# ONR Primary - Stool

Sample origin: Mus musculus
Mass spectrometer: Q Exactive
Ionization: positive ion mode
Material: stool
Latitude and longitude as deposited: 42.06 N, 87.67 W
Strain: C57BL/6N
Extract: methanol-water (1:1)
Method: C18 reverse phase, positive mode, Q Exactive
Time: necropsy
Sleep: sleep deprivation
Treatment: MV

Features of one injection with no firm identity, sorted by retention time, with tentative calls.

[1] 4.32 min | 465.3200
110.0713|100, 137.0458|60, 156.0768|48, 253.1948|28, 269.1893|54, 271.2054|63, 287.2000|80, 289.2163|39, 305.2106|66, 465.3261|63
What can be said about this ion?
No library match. No confident formula. Low-mass fragments fit 156.0768 C6H10N3O2+, 137.0458 C5H5N4O+, 110.0713 C5H8N3+.

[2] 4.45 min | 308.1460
55.0549|14 = C4H7+, 67.0548|15 = C5H7+, 69.0705|14 = C5H9+, 81.0703|19 = C6H9+, 93.0703|17 = C7H9+, 95.0855|27 = C7H11+, 107.0860|16 = C8H11+, 109.1015|15 = C8H13+, 163.1120|13 = C11H15O+, 308.1468|100 = C14H23NNaO5+ (precursor)
What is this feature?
Tentative composition C14H23NNaO5+. This ion alone may not settle the call.

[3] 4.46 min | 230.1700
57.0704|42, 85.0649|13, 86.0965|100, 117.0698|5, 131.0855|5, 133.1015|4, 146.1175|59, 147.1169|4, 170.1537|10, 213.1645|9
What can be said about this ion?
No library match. No confident formula. Low-mass fragments fit 86.0965 C5H12N+, 57.0704 C4H9+.

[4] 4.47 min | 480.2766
126.0220|100 = C2H8NO3S+, 147.1169|36 = C11H15+, 159.1173|41 = C12H15+, 251.1794|43 = C19H23+, 269.1901|88 = C19H25O+, 287.2008|83 = C19H27O2+, 319.2431|46 = C24H31+, 337.2536|66 = C24H33O+, 462.2672|92 = C26H40NO4S+, 480.2830|38 = C26H42NO5S+ (precursor)
Identity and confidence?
Likely Taurocholic acid, CC(CCC(=O)NCCS(=O)(=O)O)C1CCC2C3C(O)CC4CC(O)CCC4(C)C3CC(O)C12C or a close isomer (C26H45NO7S, [M+H-2H2O]+).
Candidates for C26H45NO7S [M+H-2H2O]+, with the chance of each: Taurocholic acid, CC(CCC(=O)NCCS(=O)(=O)O)C1CCC2C3C(O)CC4CC(O)CCC4(C)C3CC(O)C12C 18%; not listed 82%

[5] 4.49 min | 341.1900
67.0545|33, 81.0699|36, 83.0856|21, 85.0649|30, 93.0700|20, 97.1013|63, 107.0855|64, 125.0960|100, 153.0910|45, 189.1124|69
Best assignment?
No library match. No confident formula. Low-mass fragments fit 125.0960 C8H13O+, 107.0855 C8H11+, 97.1013 C7H13+, 93.0700 C7H9+, 85.0649 C5H9O+, 83.0856 C6H11+, 81.0699 C6H9+, 67.0545 C5H7+.

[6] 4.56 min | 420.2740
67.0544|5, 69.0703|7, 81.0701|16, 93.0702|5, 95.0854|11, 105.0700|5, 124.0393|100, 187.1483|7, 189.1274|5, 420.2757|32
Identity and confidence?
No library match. Candidate ion formulas, none certain: C24H38NO5+ (93% of fragment height). If C24H38NO5+: assigned ions: 189.1274 C13H17O+, 187.1483 C14H19+, 105.0700 C8H9+, 95.0854 C7H11+, 93.0702 C7H9+, 81.0701 C6H9+, 69.0703 C5H9+, 67.0544 C5H7+.

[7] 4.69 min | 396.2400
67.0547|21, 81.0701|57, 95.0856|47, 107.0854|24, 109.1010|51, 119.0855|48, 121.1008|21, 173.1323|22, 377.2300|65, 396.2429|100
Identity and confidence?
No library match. No confident formula. Low-mass fragments fit 173.1323 C13H17+, 121.1008 C9H13+, 119.0855 C9H11+, 109.1010 C8H13+, 107.0854 C8H11+, 95.0856 C7H11+, 81.0701 C6H9+, 67.0547 C5H7+.

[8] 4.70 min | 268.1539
95.0854|5 = C7H11+, 154.0862|32 = C8H12NO2+, 166.0864|23 = C9H12NO2+, 180.1016|6 = C10H14NO2+, 206.1144|10, 215.1193|24, 222.1489|100 = C13H20NO2+, 223.1529|8, 224.1245|28, 233.1301|5
Identity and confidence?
C14H22NO4+; most likely C14H21NO4 as [M+H]+. No structure assigned.

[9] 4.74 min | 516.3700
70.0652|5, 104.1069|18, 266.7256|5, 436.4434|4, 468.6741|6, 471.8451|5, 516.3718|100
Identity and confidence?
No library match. No confident formula. Low-mass fragments fit 104.1069 C5H14NO+, 70.0652 C4H8N+.

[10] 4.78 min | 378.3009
67.0546|4 = C5H7+, 81.0700|9 = C6H9+, 95.0856|5 = C7H11+, 105.0701|3 = C8H9+, 137.0594|4 = C8H9O2+, 145.1015|3 = C11H13+, 209.1146|4, 334.2718|4, 361.2384|4, 378.3013|100 = C23H40NO3+ (precursor)
Which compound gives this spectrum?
Tentative composition C23H40NO3+.

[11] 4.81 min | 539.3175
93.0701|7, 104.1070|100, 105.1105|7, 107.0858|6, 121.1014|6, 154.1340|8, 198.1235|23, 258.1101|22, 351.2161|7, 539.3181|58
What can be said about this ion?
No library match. No confident formula. Low-mass fragments fit 154.1340 C8H16N3+, 121.1014 C9H13+, 107.0858 C8H11+, 104.1070 C5H14NO+, 93.0701 C7H9+.

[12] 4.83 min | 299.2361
81.0701|23 = C6H9+, 95.0856|22 = C7H11+, 109.1010|22 = C8H13+, 131.0855|27 = C10H11+, 133.1014|28 = C10H13+, 147.1169|25 = C11H15+, 159.1168|52 = C12H15+, 173.1327|33 = C13H17+, 281.2251|60, 299.2368|100 = C21H31O+ (precursor)
What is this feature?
Ion formula C21H31O+; adduct and structure open.
Candidates for C21H32O2 [M+H-H2O]+, with the chance of each: 5beta-pregnan-3,20-dione, CC(=O)C1CCC2C3CCC4CC(=O)CCC4(C)C3CCC12C 29%; C=C1CCC2C3CCC4CC(C)(O)CCC4(C=O)C3CCC12C 4%; not listed 67%

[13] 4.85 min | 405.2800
62.9822|64, 81.0702|53 = C6H9+, 93.0701|50 = C7H9+, 95.0855|63 = C7H11+, 105.0701|49 = C8H9+, 107.0853|49 = C8H11+, 119.0855|100 = C9H11+, 145.1010|50 = C11H13+, 187.1484|63 = C14H19+, 323.1960|51
Best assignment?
Tentative composition C28H37O2+. This ion alone may not settle the call.

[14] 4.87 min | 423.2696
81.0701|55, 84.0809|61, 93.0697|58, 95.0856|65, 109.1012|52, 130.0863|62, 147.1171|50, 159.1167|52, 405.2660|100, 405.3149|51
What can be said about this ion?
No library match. No confident formula. Low-mass fragments fit 159.1167 C12H15+, 147.1171 C11H15+, 130.0863 C6H12NO2+, 109.1012 C8H13+, 95.0856 C7H11+, 93.0697 C7H9+, 84.0809 C5H10N+, 81.0701 C6H9+.

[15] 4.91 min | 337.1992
81.0700|27 = C6H9+, 107.0859|40 = C8H11+, 109.1011|43 = C8H13+, 123.0806|52 = C8H11O+, 159.1170|62 = C12H15+, 209.1329|62 = C16H17+, 223.1493|25, 227.1433|56 = C16H19O+, 319.2447|100, 337.1971|84 = C19H29O5+ (precursor)
Best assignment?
Tentative composition C19H29O5+. This ion alone may not settle the call.
